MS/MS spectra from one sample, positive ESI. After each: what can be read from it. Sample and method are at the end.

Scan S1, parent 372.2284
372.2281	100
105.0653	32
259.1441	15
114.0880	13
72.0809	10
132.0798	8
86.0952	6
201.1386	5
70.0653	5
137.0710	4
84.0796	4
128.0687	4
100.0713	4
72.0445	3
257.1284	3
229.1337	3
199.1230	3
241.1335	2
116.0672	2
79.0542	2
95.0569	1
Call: Tentative composition C21H30N3O3+. (p = 0.57). Elutes at 9.1 min.
Assigned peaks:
- 70.0653: C4H8N+
- 72.0445: C3H6NO+
- 72.0809: C4H10N+
- 79.0542: C6H7+
- 84.0796: C5H10N+
- 86.0952: C5H12N+
- 105.0653: C3H9N2O2+
- 132.0798: C9H10N+
- 137.0710: C7H9N2O+
- 199.1230: C13H15N2+ (loss of C8H15NO3)
- 201.1386: C13H17N2+ (loss of C8H13NO3)
- 229.1337: C14H17N2O+ (loss of C7H13NO2)
- 241.1335: C15H17N2O+ (loss of C6H13NO2)
- 257.1284: C15H17N2O2+ (loss of C6H13NO)
- 259.1441: C15H19N2O2+ (loss of C6H11NO)
- 372.2281: C21H30N3O3+ (precursor)

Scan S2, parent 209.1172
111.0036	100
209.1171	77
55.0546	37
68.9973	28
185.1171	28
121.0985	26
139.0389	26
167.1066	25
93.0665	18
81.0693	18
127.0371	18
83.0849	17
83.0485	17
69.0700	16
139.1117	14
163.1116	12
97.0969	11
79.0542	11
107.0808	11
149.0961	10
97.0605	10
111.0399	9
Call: The ion is C12H17O3+. (p = 1.00). Elutes at 9.2 min.
Assigned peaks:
- 55.0546: C4H7+ (loss of C8H10O3)
- 68.9973: C3HO2+ (loss of C9H16O)
- 69.0700: C5H9+ (loss of C7H8O3)
- 79.0542: C6H7+ (loss of C6H10O3)
- 81.0693: C6H9+ (loss of C6H8O3)
- 83.0485: C5H7O+ (loss of C7H10O2)
- 83.0849: C6H11+ (loss of C6H6O3)
- 139.0389: C7H7O3+ (loss of C5H10)
- 139.1117: C9H15O+ (loss of C3H2O2)
- 149.0961: C10H13O+ (loss of C2H4O2)
- 163.1116: C11H15O+ (loss of CH2O2)
- 167.1066: C10H15O2+ (loss of C2H2O)
- 209.1171: C12H17O3+ (precursor)

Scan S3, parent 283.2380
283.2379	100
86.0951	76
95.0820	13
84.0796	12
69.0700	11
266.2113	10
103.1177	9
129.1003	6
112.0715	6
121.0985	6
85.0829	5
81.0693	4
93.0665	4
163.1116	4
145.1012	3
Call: Precursor loses NH3 to 266.2113. By mass alone: 81.0693 C6H9+, 69.0700 C5H9+. Elutes at 9.2 min.

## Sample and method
Sample origin: Caenorhabditis elegans
Acquired on: Q Exactive HF
Study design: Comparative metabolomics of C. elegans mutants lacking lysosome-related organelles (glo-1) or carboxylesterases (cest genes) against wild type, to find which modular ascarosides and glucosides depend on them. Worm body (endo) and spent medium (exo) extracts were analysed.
Genotype: cest-33 mutant
Method: positive ion mode
Material: spent medium (exo-metabolome)
Project: Modular metabolite assembly in C. elegans depends on carboxylesterases and formation of lysosome-related organelles
